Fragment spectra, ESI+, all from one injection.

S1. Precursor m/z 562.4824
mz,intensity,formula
147.117,100,C11H15+
119.086,97,C9H11+
105.070,68,C8H9+
261.185,64,C17H25O2+
121.101,50,
145.101,41,C11H13+
107.085,41,C8H11+
81.070,36,C6H9+
95.086,33,C7H11+
169.101,31,C13H13+
283.262,30,C18H35O2+
93.070,30,C7H9+
235.131,30,
99.044,26,C5H7O2+
159.117,22,C12H15+
201.164,22,C15H21+
243.175,22,C17H23O+
225.163,21,C17H21+
133.101,20,
109.101,18,C8H13+
255.233,16,C16H31O2+
157.101,15,C12H13+
161.132,14,C12H17+
101.060,14,C5H9O2+
183.117,14,C14H15+
205.123,14,C13H17O2+
149.096,13,
167.107,13,C10H15O2+
85.065,12,C5H9O+
187.112,12,C13H15O+
143.085,12,C11H11+
131.085,12,C10H11+
55.055,11,C4H7+
447.346,11,C28H47O4+
151.112,11,
173.133,10,C13H17+
Result: Likely formula C35H60O4 ([M+NH4]+, ion C35H64NO4+). tR 7.1 min.

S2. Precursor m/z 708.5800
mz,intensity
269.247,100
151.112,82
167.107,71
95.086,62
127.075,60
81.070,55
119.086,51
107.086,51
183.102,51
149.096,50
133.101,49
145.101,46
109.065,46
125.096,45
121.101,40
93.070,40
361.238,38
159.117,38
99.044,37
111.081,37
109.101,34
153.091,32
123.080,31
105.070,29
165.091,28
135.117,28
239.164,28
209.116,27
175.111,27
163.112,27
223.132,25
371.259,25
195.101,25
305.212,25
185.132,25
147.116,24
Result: Fragments with one fitting formula: 159.117 C12H15+, 147.116 C11H15+, 145.101 C11H13+, 135.117 C10H15+, 127.075 C7H11O2+, 119.086 C9H11+, 111.081 C7H11O+, 109.101 C8H13+, 107.086 C8H11+, 105.070 C8H9+, 99.044 C5H7O2+, 95.086 C7H11+, 93.070 C7H9+, 81.070 C6H9+. Tentative formulas, best first: C42H78NO7+ 0.22. tR 7.2 min.

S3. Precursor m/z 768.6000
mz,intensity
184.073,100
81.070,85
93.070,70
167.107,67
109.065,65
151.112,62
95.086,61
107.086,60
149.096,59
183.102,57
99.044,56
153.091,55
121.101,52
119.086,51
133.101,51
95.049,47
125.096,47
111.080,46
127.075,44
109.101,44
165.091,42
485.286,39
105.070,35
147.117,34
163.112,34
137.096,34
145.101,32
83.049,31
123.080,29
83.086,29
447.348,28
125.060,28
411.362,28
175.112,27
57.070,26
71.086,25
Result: Fragments with one fitting formula: 147.117 C11H15+, 145.101 C11H13+, 127.075 C7H11O2+, 119.086 C9H11+, 109.101 C8H13+, 107.086 C8H11+, 105.070 C8H9+, 99.044 C5H7O2+, 95.086 C7H11+, 95.049 C6H7O+, 93.070 C7H9+, 83.086 C6H11+, 83.049 C5H7O+, 81.070 C6H9+, 71.086 C5H11+, 57.070 C4H9+. tR 7.1 min.

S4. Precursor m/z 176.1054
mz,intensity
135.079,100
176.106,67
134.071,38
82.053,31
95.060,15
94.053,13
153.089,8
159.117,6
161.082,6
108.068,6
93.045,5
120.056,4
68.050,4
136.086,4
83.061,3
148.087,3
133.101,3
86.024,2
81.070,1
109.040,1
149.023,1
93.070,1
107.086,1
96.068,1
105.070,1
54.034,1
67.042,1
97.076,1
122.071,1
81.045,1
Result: Fragments with one fitting formula: 134.071 C7H8N3+. tR 7.1 min.

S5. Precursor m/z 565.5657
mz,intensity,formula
282.279,100,C18H36NO+
310.310,98,C20H40NO+
99.044,35,C5H7O2+
281.295,31,C18H37N2+
309.326,31,C20H41N2+
299.305,22,C18H39N2O+
327.336,19,C20H43N2O+
209.117,17,
81.070,8,C6H9+
311.314,7,
283.282,7,
191.107,6,
207.102,6,
149.096,6,
267.267,5,C18H35O+
95.086,5,C7H11+
167.107,5,C10H15O2+
109.101,4,C8H13+
145.101,4,C11H13+
264.269,4,
93.070,4,
119.086,4,
163.112,4,
57.070,3,
159.117,3,
107.086,3,
71.086,3,
97.065,3,
131.086,3,
133.101,3,
71.049,3,
101.060,3,
69.070,3,
111.081,3,
121.101,2,
79.054,2,
Result: [M+H]+ of C36H72N2O2; probably N-[2-(hexadecanoylamino)ethyl]octadecanamide, CCCCCCCCCCCCCCCCCC(=O)NCCNC(=O)CCCCCCCCCCCCCCC or a near isomer. tR 7.2 min.
Structure candidates for C36H72N2O2 [M+H]+, most likely first: N-[2-(hexadecanoylamino)ethyl]octadecanamide, CCCCCCCCCCCCCCCCCC(=O)NCCNC(=O)CCCCCCCCCCCCCCC, p=0.71; none of these, p=0.29

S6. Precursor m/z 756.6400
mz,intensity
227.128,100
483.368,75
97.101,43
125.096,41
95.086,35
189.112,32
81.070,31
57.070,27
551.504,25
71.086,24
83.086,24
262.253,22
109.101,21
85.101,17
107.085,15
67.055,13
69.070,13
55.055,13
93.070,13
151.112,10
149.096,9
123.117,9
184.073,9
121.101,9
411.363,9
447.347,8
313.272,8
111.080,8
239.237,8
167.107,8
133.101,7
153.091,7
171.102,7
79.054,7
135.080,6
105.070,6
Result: Fragments with one fitting formula: 171.102 C9H15O3+, 123.117 C9H15+, 109.101 C8H13+, 107.085 C8H11+, 105.070 C8H9+, 97.101 C7H13+, 95.086 C7H11+, 93.070 C7H9+, 85.101 C6H13+, 83.086 C6H11+, 81.070 C6H9+, 79.054 C6H7+, 71.086 C5H11+, 69.070 C5H9+, 67.055 C5H7+, 57.070 C4H9+, 55.055 C4H7+. tR 7.1 min.

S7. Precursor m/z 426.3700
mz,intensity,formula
426.373,100,C29H48NO+ (precursor)
367.336,37,C27H43+ (C2H5NO lost)
159.117,32,C12H15+
384.363,30,C27H46N+ (C2H2O lost)
95.086,23,C7H11+
81.070,18,C6H9+
109.101,17,C8H13+
83.086,14,C6H11+
57.070,12,C4H9+
97.101,12,C7H13+
69.070,11,C5H9+
71.086,11,C5H11+
123.117,9,C9H15+
173.133,9,C13H17+
147.116,8,C11H15+
161.133,8,C12H17+
145.101,7,C11H13+
111.117,7,C8H15+
85.101,6,C6H13+
107.086,6,C8H11+
255.210,6,C19H27+
199.147,5,C15H19+
137.133,5,C10H17+
133.101,5,
67.055,5,C5H7+
218.154,5,C14H20NO+
385.353,5,
149.132,5,C11H17+
105.070,4,C8H9+
121.101,4,
135.117,4,C10H15+
175.148,4,C13H19+
119.085,4,C9H11+
60.045,4,C2H6NO+
176.143,4,C12H18N+
166.122,4,C10H16NO+
Result: Tentative composition C29H48NO+. Class: Steroids and steroid derivatives. tR 7.1 min.
Structure candidates, most likely first: CC(=O)NC1CCC2(C)C(=CC=C3C2CCC2(C)C3CCC2C(C)CCCC(C)C)C1 as [M+H]+, p=0.07; CC(=O)NC1CC2C3CCC(C(C)CCCC(C)C)C3(C)CCC2C2(C)CCC(O)CC12O as [M+H-2H2O]+, p=0.04; none of these, p=0.89

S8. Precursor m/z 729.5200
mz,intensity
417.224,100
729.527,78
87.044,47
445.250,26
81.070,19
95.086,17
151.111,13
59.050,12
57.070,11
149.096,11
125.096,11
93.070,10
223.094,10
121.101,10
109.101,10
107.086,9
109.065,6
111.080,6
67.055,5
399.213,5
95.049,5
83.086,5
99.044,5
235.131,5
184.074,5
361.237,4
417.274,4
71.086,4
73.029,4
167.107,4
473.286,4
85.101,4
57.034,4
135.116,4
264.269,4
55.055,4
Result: Fragments with one fitting formula: 109.101 C8H13+, 109.065 C7H9O+, 107.086 C8H11+, 95.086 C7H11+, 93.070 C7H9+, 87.044 C4H7O2+, 81.070 C6H9+, 67.055 C5H7+, 59.050 C3H7O+, 57.070 C4H9+. tR 7.2 min.

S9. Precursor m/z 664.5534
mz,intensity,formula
209.117,100,C12H17O3+
183.102,62,C10H15O3+
81.070,45,C6H9+
267.159,45,C15H23O4+
151.112,43,
107.086,39,C8H11+
167.107,39,C10H15O2+
95.086,39,C7H11+
93.070,37,C7H9+
145.101,35,C11H13+
119.086,33,C9H11+
123.081,33,
121.101,32,
87.044,30,C4H7O2+
149.096,30,
165.091,29,C10H13O2+
135.117,27,C10H15+
201.164,27,C15H21+
149.132,26,C11H17+
133.101,25,
147.117,24,C11H15+
159.117,24,C12H15+
125.096,23,
109.101,23,C8H13+
345.242,23,C22H33O3+
111.080,23,C7H11O+
179.107,22,C11H15O2+
125.060,20,C7H9O2+
139.075,20,C8H11O2+
59.050,20,C3H7O+
105.070,20,C8H9+
101.060,20,C5H9O2+
181.123,19,C11H17O2+
195.101,19,C11H15O3+
109.065,18,C7H9O+
153.091,18,
Result: Tentative composition C40H74NO6+. tR 7.1 min.

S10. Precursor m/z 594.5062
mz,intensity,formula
264.268,100,C18H34N+
236.237,52,C16H30N+
99.044,37,C5H7O2+
211.133,32,C12H19O3+
193.122,29,C12H17O2+
175.112,23,C12H15O+
133.101,20,
292.299,17,C20H38N+
310.310,16,C20H40NO+
81.070,15,C6H9+
95.085,15,C7H11+
101.060,14,C5H9O2+
113.060,14,C6H9O2+
85.065,13,C5H9O+
252.269,13,C17H34N+
282.278,12,C18H36NO+
119.085,11,C9H11+
93.070,11,C7H9+
151.112,10,
107.086,10,C8H11+
127.075,10,C7H11O2+
447.345,9,
142.939,9,
121.101,9,
147.117,9,C11H15+
111.080,8,C7H11O+
105.070,8,C8H9+
129.054,8,C6H9O3+
263.256,7,
149.096,7,
55.055,7,C4H7+
83.086,7,C6H11+
262.252,7,C18H32N+
576.572,7,
83.049,6,C5H7O+
157.101,6,C12H13+
Result: Tentative composition C36H68NO5+. A better scan would help confirm this. tR 7.1 min.

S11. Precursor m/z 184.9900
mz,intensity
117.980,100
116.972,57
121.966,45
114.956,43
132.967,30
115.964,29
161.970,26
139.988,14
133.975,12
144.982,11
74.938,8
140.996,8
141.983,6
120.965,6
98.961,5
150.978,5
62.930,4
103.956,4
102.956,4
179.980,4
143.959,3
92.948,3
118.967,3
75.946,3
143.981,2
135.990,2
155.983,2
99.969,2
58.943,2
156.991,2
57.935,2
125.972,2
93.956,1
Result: Reads as inorganic or metal-containing ion. tR 7.2 min.

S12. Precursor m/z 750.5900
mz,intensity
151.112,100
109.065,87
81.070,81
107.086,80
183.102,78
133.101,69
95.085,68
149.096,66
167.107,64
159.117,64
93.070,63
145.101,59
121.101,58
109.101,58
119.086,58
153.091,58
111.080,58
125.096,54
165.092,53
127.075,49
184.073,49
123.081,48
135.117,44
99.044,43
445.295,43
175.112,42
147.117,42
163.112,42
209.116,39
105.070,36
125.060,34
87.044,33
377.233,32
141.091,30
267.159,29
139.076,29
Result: Fragments with one fitting formula: 165.092 C10H13O2+, 163.112 C11H15O+, 159.117 C12H15+, 147.117 C11H15+, 145.101 C11H13+, 135.117 C10H15+, 127.075 C7H11O2+, 125.060 C7H9O2+, 119.086 C9H11+, 109.101 C8H13+, 109.065 C7H9O+, 107.086 C8H11+, 105.070 C8H9+, 95.085 C7H11+, 93.070 C7H9+, 87.044 C4H7O2+, 81.070 C6H9+. Tentative formulas, best first: C44H80NO8+ 0.21. tR 7.1 min.

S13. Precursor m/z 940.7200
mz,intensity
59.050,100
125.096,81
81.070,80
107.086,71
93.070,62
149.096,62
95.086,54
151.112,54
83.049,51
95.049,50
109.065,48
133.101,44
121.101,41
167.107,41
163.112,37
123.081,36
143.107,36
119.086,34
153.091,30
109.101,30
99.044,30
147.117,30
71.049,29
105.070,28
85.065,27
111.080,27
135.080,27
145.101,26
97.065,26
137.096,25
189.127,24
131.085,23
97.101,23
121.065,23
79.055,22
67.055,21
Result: Fragments with one fitting formula: 147.117 C11H15+, 145.101 C11H13+, 143.107 C8H15O2+, 131.085 C10H11+, 121.065 C8H9O+, 119.086 C9H11+, 109.101 C8H13+, 107.086 C8H11+, 105.070 C8H9+, 97.101 C7H13+, 95.086 C7H11+, 93.070 C7H9+, 85.065 C5H9O+, 83.049 C5H7O+, 81.070 C6H9+, 79.055 C6H7+, 71.049 C4H7O+, 67.055 C5H7+, 59.050 C3H7O+. tR 7.1 min.

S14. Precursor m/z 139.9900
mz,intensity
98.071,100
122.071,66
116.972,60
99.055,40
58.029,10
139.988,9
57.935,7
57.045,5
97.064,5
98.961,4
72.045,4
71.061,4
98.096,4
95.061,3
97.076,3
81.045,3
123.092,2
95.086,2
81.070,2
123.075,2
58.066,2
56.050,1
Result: Not annotated. tR 7.2 min.

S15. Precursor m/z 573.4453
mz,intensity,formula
233.115,100,C12H18NaO3+
573.449,30,C34H62NaO5+ (precursor)
261.146,14,C14H22NaO3+
234.118,4,
133.101,2,
289.177,2,
81.070,2,
57.070,2,
95.085,2,
151.112,2,
107.086,2,
193.123,2,
85.065,1,
145.101,1,
Result: Tentative composition C34H62NaO5+. Another ion of the same compound would help confirm this. tR 7.2 min.

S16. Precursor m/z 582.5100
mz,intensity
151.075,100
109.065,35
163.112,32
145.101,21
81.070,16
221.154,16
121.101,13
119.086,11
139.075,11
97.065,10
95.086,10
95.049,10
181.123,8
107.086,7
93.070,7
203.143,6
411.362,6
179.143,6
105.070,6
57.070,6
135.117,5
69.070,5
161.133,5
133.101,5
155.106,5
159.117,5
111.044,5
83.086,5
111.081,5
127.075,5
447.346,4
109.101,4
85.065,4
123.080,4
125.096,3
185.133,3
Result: Tentative formulas, best first: C35H68NO5+ 0.82. If right, neutral C35H64O5, [M+NH4]+. Assuming C35H68NO5+: fragment formulas: 221.154 C14H21O2+, 203.143 C14H19O+, 181.123 C11H17O2+, 179.143 C12H19O+, 163.112 C11H15O+, 161.133 C12H17+, 159.117 C12H15+, 155.106 C9H15O2+, 151.075 C9H11O2+, 145.101 C11H13+, 139.075 C8H11O2+, 135.117 C10H15+, 127.075 C7H11O2+, 119.086 C9H11+, 111.081 C7H11O+, 111.044 C6H7O2+, 109.101 C8H13+, 109.065 C7H9O+, 107.086 C8H11+, 105.070 C8H9+, 97.065 C6H9O+, 95.086 C7H11+, 95.049 C6H7O+, 93.070 C7H9+, 83.086 C6H11+, 81.070 C6H9+, 69.070 C5H9+, 57.070 C4H9+. tR 7.1 min.

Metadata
Source: Homo sapiens
Mass spectrometer: Q Exactive
This injection: method: C18 positive ESI, Q Exactive; material: oral cavity; extract: ethanol-water (9:1); clinical group: healthy
Dataset: Amerindians UrbanizationGradient
